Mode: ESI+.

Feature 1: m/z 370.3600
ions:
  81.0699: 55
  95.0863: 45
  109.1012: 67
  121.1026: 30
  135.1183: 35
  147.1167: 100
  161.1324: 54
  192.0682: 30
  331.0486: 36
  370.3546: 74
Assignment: By mass alone: 161.1324 C12H17+, 147.1167 C11H15+, 109.1012 C8H13+, 95.0863 C7H11+, 81.0699 C6H9+. Observed at 0.6 min.

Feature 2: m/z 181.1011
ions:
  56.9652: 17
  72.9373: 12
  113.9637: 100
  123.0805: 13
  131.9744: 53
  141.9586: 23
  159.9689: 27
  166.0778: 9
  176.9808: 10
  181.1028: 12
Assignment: Tentative composition C14H13+. This ion alone may not settle the call. Much of the strong signal is not assigned to this ion. Observed at 2.2 min.

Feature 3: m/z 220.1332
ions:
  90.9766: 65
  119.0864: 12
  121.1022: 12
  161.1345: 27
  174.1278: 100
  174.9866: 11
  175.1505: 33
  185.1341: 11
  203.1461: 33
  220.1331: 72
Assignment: Mass differences fit CH2O2 to 174.1278. Ion C13H18NO2+, likely [M+H]+ of C13H17NO2; structure open. Observed at 4.2 min.

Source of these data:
Sample origin: Homo sapiens
Instrument: Q Exactive
Preparation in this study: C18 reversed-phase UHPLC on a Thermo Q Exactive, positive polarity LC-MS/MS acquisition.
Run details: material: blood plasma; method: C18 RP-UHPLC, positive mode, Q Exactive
Project: ONR HumanStudy
Keywords: Sleep
